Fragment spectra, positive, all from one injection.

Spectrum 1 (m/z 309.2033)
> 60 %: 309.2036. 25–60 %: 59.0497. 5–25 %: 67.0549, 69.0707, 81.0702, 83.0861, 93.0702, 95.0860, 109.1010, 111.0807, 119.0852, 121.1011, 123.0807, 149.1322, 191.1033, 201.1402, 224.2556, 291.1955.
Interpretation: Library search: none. No formula scored well. Small ions: 111.0807 C7H11O+, 109.1010 C8H13+, 95.0860 C7H11+, 93.0702 C7H9+, 83.0861 C6H11+, 81.0702 C6H9+, 59.0497 C3H7O+. Elutes at 592 s.

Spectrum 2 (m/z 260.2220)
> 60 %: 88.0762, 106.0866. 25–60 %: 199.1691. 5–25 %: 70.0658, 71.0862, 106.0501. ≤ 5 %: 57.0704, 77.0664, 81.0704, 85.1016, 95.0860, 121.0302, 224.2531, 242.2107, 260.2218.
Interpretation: Likely N,N-bis(2-hydroxyethyl)decanamide, CCCCCCCCCC(=O)N(CCO)CCO (C14H29NO3, [M+H]+). (p = 0.76). Elutes at 558 s.
Candidates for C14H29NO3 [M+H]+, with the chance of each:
N,N-bis(2-hydroxyethyl)decanamide, CCCCCCCCCC(=O)N(CCO)CCO: 76%
not listed: 24%
Fragment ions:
70.0658: C4H8N+
71.0862: C5H11+ (piece *CCCCC)
81.0704: C6H9+
88.0762: C4H10NO+
106.0501: C3H8NO3+
106.0866: C4H12NO2+ (piece *N(CCO)CCO)
199.1691: C12H23O2+
260.2218: C14H30NO3+ (precursor)

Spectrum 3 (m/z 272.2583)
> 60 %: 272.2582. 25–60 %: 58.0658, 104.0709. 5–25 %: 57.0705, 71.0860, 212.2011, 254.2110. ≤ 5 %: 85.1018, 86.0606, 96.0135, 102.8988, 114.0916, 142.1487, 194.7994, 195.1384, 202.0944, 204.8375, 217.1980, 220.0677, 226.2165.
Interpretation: [M+H]+ of C16H33NO2; probably 2-(Dodecyldimethylammonio)acetate, CCCCCCCCCCCC[N+](C)(C)CC(=O)[O-] or a near isomer. Class: Carboxylic acids and derivatives. (p = 0.80). Elutes at 585 s.
Candidates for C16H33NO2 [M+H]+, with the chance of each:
2-(Dodecyldimethylammonio)acetate, CCCCCCCCCCCC[N+](C)(C)CC(=O)[O-]: 80%
not listed: 20%
Fragment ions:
57.0705: C4H9+
58.0658: C3H8N+
71.0860: C5H11+
85.1018: C6H13+
86.0606: C4H8NO+
104.0709: C4H10NO2+
114.0916: C6H12NO+
212.2011: C13H26NO+
226.2165: C14H28NO+
272.2582: C16H34NO2+ (precursor)

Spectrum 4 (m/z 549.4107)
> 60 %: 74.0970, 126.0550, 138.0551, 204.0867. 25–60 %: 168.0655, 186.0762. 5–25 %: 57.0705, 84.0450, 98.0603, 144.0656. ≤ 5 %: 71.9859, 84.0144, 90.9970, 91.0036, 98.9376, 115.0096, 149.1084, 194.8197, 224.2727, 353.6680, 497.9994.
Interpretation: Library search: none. No formula scored well. Small ions: 168.0655 C8H10NO3+, 144.0656 C6H10NO3+, 138.0551 C7H8NO2+, 126.0550 C6H8NO2+, 98.0603 C5H8NO+, 84.0450 C4H6NO+, 74.0970 C4H12N+. Often a marker: 84.0450 (glutamate or glutamine fragment); isomers are possible. Elutes at 570 s.

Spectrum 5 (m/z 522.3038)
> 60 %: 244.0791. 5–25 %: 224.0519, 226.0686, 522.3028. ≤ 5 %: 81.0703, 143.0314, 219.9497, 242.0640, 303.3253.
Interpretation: Best ion formula, uncertain: C26H45NNaO8+. (p = 0.67). Elutes at 597 s.
Fragment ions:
226.0686: C8H13NNaO5+
242.0640: C8H13NNaO6+
244.0791: C8H15NNaO6+
522.3028: C26H45NNaO8+ (precursor)

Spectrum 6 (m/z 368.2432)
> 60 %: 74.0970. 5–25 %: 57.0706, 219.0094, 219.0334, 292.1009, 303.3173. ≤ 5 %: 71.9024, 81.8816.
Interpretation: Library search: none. Candidate ion formulas, none certain: C20H34NO5+ 0.28. Small ions: 74.0970 C4H12N+. Elutes at 632 s.

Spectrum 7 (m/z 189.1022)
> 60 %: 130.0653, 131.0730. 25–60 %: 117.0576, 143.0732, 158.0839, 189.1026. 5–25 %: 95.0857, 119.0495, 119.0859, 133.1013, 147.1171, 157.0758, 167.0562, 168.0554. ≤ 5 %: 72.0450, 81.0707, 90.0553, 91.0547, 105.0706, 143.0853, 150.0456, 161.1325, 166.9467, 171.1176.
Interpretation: [M+H]+ of C11H12N2O; best candidate, uncertain: 2-(1H-indol-3-yl)-N-methoxyethanimine, CON=CCc1c[nH]c2ccccc12. (p = 0.56). Elutes at 585 s.
Candidates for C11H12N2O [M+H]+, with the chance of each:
2-(1H-indol-3-yl)-N-methoxyethanimine, CON=CCc1c[nH]c2ccccc12: 56%
not listed: 44%
Fragment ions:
72.0450: C3H6NO+
95.0857: C7H11+
105.0706: C8H9+
117.0576: C8H7N+•
119.0495: C8H7O+
119.0859: C9H11+
130.0653: C9H8N+
131.0730: C9H9N+•
133.1013: C10H13+
143.0732: C10H9N+•
157.0758: C10H9N2+
158.0839: C10H10N2+•
189.1026: C11H13N2O+ (precursor)

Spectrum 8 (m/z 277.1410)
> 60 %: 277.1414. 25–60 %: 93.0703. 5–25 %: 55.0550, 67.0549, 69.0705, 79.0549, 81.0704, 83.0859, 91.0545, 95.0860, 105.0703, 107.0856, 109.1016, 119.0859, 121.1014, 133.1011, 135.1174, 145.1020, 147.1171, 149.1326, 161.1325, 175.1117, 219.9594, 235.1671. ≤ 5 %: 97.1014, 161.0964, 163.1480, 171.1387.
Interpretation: C14H22NaO4+; most likely C14H22O4 as [M+Na]+. No structure assigned. (p = 0.88). Elutes at 582 s.
Fragment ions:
55.0550: C4H7+
67.0549: C5H7+
69.0705: C5H9+
79.0549: C6H7+
81.0704: C6H9+
83.0859: C6H11+
91.0545: C7H7+
93.0703: C7H9+
95.0860: C7H11+
97.1014: C7H13+
105.0703: C8H9+
107.0856: C8H11+
109.1016: C8H13+
119.0859: C9H11+
121.1014: C9H13+
133.1011: C10H13+
135.1174: C10H15+
145.1020: C11H13+
147.1171: C11H15+
149.1326: C11H17+
161.0964: C11H13O+
161.1325: C12H17+
163.1480: C12H19+
171.1387: C10H19O2+
175.1117: C12H15O+
277.1414: C14H22NaO4+ (precursor)

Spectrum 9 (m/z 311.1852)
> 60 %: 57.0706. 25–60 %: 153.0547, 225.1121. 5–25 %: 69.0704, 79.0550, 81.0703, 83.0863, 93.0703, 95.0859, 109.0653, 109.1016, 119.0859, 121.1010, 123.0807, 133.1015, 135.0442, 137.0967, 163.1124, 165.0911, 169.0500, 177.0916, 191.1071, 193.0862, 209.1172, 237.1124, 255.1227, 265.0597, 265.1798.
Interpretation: C17H27O5+; most likely C17H26O5 as [M+H]+. No structure assigned. (p = 0.81). Elutes at 600 s.
Fragment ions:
57.0706: C4H9+
69.0704: C5H9+
79.0550: C6H7+
81.0703: C6H9+
83.0863: C6H11+
93.0703: C7H9+
95.0859: C7H11+
109.0653: C7H9O+
109.1016: C8H13+
119.0859: C9H11+
121.1010: C9H13+
123.0807: C8H11O+
133.1015: C10H13+
135.0442: C8H7O2+
137.0967: C9H13O+
153.0547: C8H9O3+
163.1124: C11H15O+
165.0911: C10H13O2+
169.0500: C8H9O4+
177.0916: C11H13O2+
191.1071: C12H15O2+
193.0862: C11H13O3+
209.1172: C12H17O3+
225.1121: C12H17O4+
237.1124: C13H17O4+
255.1227: C13H19O5+
265.1798: C16H25O3+

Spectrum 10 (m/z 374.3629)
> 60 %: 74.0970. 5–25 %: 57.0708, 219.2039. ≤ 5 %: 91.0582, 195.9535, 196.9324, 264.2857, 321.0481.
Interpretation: Best ion formula, uncertain: C22H48NO3+. (p = 0.82). Elutes at 629 s.
Fragment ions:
57.0708: C4H9+
74.0970: C4H12N+

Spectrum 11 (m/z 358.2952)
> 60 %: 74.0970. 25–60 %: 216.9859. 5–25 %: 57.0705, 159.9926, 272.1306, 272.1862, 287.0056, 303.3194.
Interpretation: Best ion formula, uncertain: C20H40NO4+. (p = 0.85). Elutes at 601 s.
Fragment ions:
57.0705: C4H9+
74.0970: C4H12N+
272.1862: C14H26NO4+

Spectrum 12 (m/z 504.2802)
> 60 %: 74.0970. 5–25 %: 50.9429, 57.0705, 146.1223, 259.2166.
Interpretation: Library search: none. Candidate ion formulas, none certain: C24H42NO10+ 0.30. Small ions: 74.0970 C4H12N+. Elutes at 619 s.

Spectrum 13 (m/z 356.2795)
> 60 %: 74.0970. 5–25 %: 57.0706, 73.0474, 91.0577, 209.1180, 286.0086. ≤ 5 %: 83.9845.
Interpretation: Best ion formula, uncertain: C20H38NO4+. (p = 0.76). Elutes at 632 s.
Fragment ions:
57.0706: C4H9+
74.0970: C4H12N+

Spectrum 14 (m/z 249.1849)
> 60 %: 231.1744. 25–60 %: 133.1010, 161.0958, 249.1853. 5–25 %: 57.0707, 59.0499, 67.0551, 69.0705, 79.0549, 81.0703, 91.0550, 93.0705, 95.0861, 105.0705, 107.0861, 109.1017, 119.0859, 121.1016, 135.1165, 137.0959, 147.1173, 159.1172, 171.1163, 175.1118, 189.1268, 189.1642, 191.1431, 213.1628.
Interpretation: C16H25O2+; most likely C16H24O2 as [M+H]+. No structure assigned. (p = 0.79). Elutes at 619 s.
Fragment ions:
57.0707: C4H9+
59.0499: C3H7O+
67.0551: C5H7+
69.0705: C5H9+
79.0549: C6H7+
81.0703: C6H9+
91.0550: C7H7+
93.0705: C7H9+
95.0861: C7H11+
105.0705: C8H9+
107.0861: C8H11+
109.1017: C8H13+
119.0859: C9H11+
121.1016: C9H13+
133.1010: C10H13+
135.1165: C10H15+
137.0959: C9H13O+
147.1173: C11H15+
159.1172: C12H15+
161.0958: C11H13O+
171.1163: C13H15+
175.1118: C12H15O+
189.1642: C14H21+
191.1431: C13H19O+
231.1744: C16H23O+
249.1853: C16H25O2+ (precursor)

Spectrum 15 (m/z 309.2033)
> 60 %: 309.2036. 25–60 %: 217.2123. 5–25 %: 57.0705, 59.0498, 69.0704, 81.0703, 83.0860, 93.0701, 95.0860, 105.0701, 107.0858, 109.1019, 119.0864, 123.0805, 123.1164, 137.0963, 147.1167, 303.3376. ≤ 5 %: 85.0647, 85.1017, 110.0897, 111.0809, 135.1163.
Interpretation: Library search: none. No formula scored well. Small ions: 111.0809 C7H11O+, 109.1019 C8H13+, 107.0858 C8H11+, 105.0701 C8H9+, 95.0860 C7H11+, 93.0701 C7H9+, 85.1017 C6H13+, 85.0647 C5H9O+, 83.0860 C6H11+, 81.0703 C6H9+, 69.0704 C5H9+, 59.0498 C3H7O+. Elutes at 568 s.

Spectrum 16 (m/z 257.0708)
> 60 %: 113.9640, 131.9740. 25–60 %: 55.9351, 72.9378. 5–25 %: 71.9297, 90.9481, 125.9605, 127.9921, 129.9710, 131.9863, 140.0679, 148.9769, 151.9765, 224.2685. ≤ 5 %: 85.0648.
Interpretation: Reads as iron adduct ion (FeC10H19NO3+). (p = 0.91). Elutes at 599 s.

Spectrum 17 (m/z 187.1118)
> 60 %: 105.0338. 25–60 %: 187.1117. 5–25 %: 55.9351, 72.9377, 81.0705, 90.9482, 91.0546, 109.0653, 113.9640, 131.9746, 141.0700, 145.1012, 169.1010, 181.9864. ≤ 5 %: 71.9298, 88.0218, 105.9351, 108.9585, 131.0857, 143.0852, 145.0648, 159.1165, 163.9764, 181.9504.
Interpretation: Best ion formula, uncertain: C13H15O+. The call may need more than this one scan. (p = 0.83). Elutes at 620 s.
Fragment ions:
81.0705: C6H9+
91.0546: C7H7+
105.0338: C7H5O+
109.0653: C7H9O+
141.0700: C11H9+
145.1012: C11H13+
169.1010: C13H13+
187.1117: C13H15O+ (precursor)

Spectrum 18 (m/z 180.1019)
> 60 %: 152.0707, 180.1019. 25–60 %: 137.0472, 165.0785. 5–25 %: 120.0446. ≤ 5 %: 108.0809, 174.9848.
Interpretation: [M+H]+ of C10H13NO2; best candidate, uncertain: ethyl 4-(methylamino)benzoate, CCOC(=O)c1ccc(NC)cc1. Class: Benzene and substituted derivatives. (p = 0.54). Elutes at 561 s.
Candidates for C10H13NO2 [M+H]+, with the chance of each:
ethyl 4-(methylamino)benzoate, CCOC(=O)c1ccc(NC)cc1: 54%
not listed: 46%
Fragment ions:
120.0446: C7H6NO+
137.0472: C7H7NO2+•
152.0707: C8H10NO2+
165.0785: C9H11NO2+•
180.1019: C10H14NO2+ (precursor)

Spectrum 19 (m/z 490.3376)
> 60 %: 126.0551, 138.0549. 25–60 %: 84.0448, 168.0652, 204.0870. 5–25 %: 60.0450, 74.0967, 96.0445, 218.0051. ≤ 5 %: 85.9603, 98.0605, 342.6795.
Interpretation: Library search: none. No formula scored well. Small ions: 138.0549 C7H8NO2+, 126.0551 C6H8NO2+, 96.0445 C5H6NO+, 84.0448 C4H6NO+, 74.0967 C4H12N+. Often a marker: 84.0448 (glutamate or glutamine fragment); isomers are possible. Elutes at 605 s.

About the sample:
Species: Tolypothrix tenuis SAG 94.79
Acquired on: Q Exactive HF
Run details: material: culture supernatant; setting: shaking flask culture; extract: solid phase extraction
Dataset: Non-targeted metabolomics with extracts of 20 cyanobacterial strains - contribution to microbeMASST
Tags: Cyanobacteria, Non-targeted metabolomics
